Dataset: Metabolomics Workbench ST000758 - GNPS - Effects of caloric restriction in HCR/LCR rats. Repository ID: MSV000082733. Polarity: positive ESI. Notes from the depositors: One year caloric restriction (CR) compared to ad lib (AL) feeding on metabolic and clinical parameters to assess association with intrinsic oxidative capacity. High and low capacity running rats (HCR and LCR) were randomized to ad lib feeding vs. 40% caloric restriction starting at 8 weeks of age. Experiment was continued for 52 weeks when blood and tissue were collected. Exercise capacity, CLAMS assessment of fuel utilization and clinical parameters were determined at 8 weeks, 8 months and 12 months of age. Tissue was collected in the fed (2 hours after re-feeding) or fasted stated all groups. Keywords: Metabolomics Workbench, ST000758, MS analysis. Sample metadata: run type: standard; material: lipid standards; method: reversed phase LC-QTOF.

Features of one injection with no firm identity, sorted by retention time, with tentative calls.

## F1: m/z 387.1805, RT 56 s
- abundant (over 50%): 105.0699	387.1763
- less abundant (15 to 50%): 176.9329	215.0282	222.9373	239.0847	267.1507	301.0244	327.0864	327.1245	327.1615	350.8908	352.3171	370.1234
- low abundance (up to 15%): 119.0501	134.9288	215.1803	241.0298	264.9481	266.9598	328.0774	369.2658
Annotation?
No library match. Formula: undetermined. Precursor loses C2H4O2 to 327.1615. Low-mass fragments fit 105.0699 C8H9+.

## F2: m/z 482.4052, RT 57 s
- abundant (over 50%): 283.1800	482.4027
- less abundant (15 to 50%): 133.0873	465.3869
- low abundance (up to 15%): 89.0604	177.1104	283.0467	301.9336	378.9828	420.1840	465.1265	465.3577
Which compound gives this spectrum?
Ion formula probably C25H56NO7+. This scan alone may not settle the call.

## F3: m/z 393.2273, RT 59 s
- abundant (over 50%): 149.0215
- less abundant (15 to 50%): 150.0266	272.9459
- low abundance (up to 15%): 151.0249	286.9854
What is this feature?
Ion formula probably C22H33O6+. This scan alone may not settle the call.

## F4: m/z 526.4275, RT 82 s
- abundant (over 50%): 526.4304 [precursor]
- less abundant (15 to 50%): 327.1993 [C14H31O8+ (loss of C13H29N)]	509.4046 [C27H57O8+ (loss of NH3)]
- low abundance (up to 15%): 89.0608	133.0854	177.1117	257.0376	473.3027
What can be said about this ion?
C27H60NO8+; most likely C27H56O8 as [M+NH4]+. No structure assigned. Class: Organooxygen compounds.

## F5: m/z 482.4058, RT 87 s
- abundant (over 50%): 482.4039 [precursor]
- less abundant (15 to 50%): 283.1745 [C12H27O7+ (loss of C13H29N)]	465.3741
- low abundance (up to 15%): 89.0601	133.0853	177.1141	195.1244	227.1987	281.0509	283.0570	392.9768	447.3847	465.1222	465.2534
Identity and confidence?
C25H56NO7+; most likely C25H52O7 as [M+NH4]+. No structure assigned. This scan alone may not settle the call.
Candidates for C25H52O7 [M+NH4]+, with the chance of each: CCCCCCCCCCCCCOCCOCCOCCOCCOCCOCCO (0.20); CCCCCCCCCCCC(C)OCCOCCOCCOCCOCCOCCO (in silico) (0.08); something else (0.72)

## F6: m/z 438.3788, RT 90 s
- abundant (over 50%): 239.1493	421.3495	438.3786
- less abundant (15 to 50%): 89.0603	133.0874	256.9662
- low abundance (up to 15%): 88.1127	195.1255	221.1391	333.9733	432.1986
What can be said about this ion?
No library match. Formula: undetermined. Low-mass fragments fit 89.0603 C4H9O2+, 88.1127 C5H14N+.

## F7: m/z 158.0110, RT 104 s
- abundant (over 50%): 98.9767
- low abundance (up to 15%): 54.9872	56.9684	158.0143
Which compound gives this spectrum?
Likely inorganic or metal-containing ion.

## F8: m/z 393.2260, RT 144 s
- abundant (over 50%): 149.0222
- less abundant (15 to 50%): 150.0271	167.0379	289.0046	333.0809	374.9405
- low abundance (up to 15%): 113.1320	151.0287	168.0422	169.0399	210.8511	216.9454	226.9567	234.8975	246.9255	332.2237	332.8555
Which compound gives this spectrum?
Ion formula probably C22H33O6+. This scan alone may not settle the call.

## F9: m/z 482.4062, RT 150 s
- abundant (over 50%): 283.1761 [C12H27O7+ (loss of C13H29N)]	482.4065 [precursor]
- less abundant (15 to 50%): 133.0851	465.3762 [C25H53O7+ (loss of NH3)]
- low abundance (up to 15%): 89.0596	177.1126	207.0341	208.0324	209.0341	227.0376	265.1580	276.0172	281.0480	283.0525	301.0485	357.0642	447.1307	465.1161	465.3490
What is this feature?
C25H56NO7+; most likely C25H52O7 as [M+NH4]+. No structure assigned. Class: Organooxygen compounds.
Candidates for C25H52O7 [M+NH4]+, with the chance of each: CCCCCCCCCCCCCOCCOCCOCCOCCOCCOCCO (0.22); CCCCCCCCCCCC(C)OCCOCCOCCOCCOCCOCCO (in silico) (0.10); something else (0.68)

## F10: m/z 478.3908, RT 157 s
- abundant (over 50%): 88.1129 [C5H14N+]	478.3907 [precursor]
- low abundance (up to 15%): 271.9392	281.0471	297.0871	355.0695	373.2426	461.3570
Best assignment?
Ion formula probably C29H52NO4+. Class: Steroids and steroid derivatives. This scan alone may not settle the call.

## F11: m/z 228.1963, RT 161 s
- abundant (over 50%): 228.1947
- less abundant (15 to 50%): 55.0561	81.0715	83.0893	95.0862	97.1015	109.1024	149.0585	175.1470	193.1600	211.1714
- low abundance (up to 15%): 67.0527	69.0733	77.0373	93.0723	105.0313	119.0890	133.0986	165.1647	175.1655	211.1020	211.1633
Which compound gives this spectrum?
Ion formula probably C13H26NO2+. This scan alone may not settle the call.

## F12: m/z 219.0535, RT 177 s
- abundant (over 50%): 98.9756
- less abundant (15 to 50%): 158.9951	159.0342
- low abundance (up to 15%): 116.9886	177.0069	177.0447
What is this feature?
Likely metal adduct ion.

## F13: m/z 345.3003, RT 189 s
- abundant (over 50%): 327.2888 [C20H39O3+ (loss of H2O)]	328.0807
- less abundant (15 to 50%): 253.2518 [C17H33O+ (loss of C3H8O3)]	345.3020 [precursor]
- low abundance (up to 15%): 57.0731	71.0875	81.0719	85.1012 [C6H13+]	95.0870	109.1000	181.0132	225.0066	229.0980	241.0325	243.0174	271.2602	284.9770	285.1104	285.1619	303.0772
Identity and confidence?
C20H41O4+; most likely C20H40O4 as [M+H]+. No structure assigned. Class: Glycerolipids. This scan alone may not settle the call.

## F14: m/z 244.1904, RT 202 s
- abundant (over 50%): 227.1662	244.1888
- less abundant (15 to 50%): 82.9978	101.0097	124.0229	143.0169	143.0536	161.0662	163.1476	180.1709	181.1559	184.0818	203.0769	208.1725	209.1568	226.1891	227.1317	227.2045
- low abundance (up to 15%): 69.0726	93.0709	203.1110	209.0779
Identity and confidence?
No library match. Formula: undetermined.

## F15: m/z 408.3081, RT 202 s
- abundant (over 50%): 149.0228 [C8H5O3+]
- less abundant (15 to 50%): 167.0331 [C8H7O4+]	391.2837 [C24H39O4+ (loss of NH3)]
- low abundance (up to 15%): 221.1754 [C11H25O4+ (loss of C13H17N)]	250.1776	279.1601 [C16H23O4+ (loss of C8H19N)]	408.3079 [precursor]
Best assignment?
C24H42NO4+; most likely C24H38O4 as [M+NH4]+. No structure assigned. Class: Benzene and substituted derivatives.
Candidates for C24H38O4 [M+NH4]+, with the chance of each: Bis(2-ethylhexyl) terephthalate, CCCCC(CC)COC(=O)c1ccc(C(=O)OCC(CC)CCCC)cc1 (0.30); bis(2-ethylhexyl) benzene-1,3-dicarboxylate, CCCCC(CC)COC(=O)c1cccc(C(=O)OCC(CC)CCCC)c1 (0.09); dioctyl benzene-1,4-dicarboxylate, CCCCCCCCOC(=O)c1ccc(C(=O)OCCCCCCCC)cc1 (0.06); bis(6-methylheptyl) benzene-1,3-dicarboxylate, CC(C)CCCCCOC(=O)c1cccc(C(=O)OCCCCCC(C)C)c1 (0.04); dioctyl benzene-1,3-dicarboxylate, CCCCCCCCOC(=O)c1cccc(C(=O)OCCCCCCCC)c1 (0.04); something else (0.47)

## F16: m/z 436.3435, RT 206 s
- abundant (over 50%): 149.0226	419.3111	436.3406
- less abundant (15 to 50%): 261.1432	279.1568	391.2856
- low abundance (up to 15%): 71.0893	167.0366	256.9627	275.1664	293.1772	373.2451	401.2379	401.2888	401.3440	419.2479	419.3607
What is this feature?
Composition C26H46NO4+; not identified further. This scan alone may not settle the call.

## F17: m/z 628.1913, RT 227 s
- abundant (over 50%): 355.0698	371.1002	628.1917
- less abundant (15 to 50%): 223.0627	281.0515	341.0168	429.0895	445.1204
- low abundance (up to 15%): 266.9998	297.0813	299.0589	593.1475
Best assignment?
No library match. Formula: undetermined.

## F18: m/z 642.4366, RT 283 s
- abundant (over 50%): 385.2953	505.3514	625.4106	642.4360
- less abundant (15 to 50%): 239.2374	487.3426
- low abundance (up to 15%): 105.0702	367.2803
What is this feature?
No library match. Formula: undetermined. Precursor loses NH3 to 625.4106. Low-mass fragments fit 105.0702 C8H9+.

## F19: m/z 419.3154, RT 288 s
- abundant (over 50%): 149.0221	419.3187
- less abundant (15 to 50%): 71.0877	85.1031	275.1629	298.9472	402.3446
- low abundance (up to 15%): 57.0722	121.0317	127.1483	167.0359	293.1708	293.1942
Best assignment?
Ion formula probably C26H43O4+. This scan alone may not settle the call.

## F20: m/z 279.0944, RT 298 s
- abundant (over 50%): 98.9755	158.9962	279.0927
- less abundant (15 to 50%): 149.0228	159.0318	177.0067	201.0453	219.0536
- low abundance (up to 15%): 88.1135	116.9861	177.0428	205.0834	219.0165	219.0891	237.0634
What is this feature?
Composition C18H16OP+; not identified further. Much of the strong signal is not assigned to this ion.

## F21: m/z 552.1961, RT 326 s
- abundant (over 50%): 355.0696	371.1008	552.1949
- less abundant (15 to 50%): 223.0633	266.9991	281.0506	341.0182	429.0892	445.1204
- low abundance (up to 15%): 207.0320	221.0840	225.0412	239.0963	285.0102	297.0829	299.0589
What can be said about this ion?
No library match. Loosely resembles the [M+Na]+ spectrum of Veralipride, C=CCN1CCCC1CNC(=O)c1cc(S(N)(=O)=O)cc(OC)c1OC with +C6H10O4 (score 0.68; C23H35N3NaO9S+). Formula: undetermined.

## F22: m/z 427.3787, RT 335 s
- abundant (over 50%): 185.1178 [C10H17O3+]	315.2538 [C18H35O4+ (loss of C8H16)]	410.4051
- less abundant (15 to 50%): 203.1250	297.2428 [C18H33O3+ (loss of C8H18O)]	410.3705
- low abundance (up to 15%): 59.0621	71.0906	131.0891	139.1131	149.0248	149.0989
What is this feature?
C26H51O4+; most likely C26H50O4 as [M+H]+. No structure assigned. Class: Fatty Acyls. This scan alone may not settle the call.
Candidates for C26H50O4 [M+H]+, with the chance of each: Dioctyl sebacate, CCCCCCCCOC(=O)CCCCCCCCC(=O)OCCCCCCCC (0.30); bis(6-methylheptyl) decanedioate, CC(C)CCCCCOC(=O)CCCCCCCCC(=O)OCCCCCC(C)C (0.07); bis (2ethylhexyl) sebacate, CCCCC(CC)COC(=O)CCCCCCCCC(=O)OCC(CC)CCCC (0.06); something else (0.57)
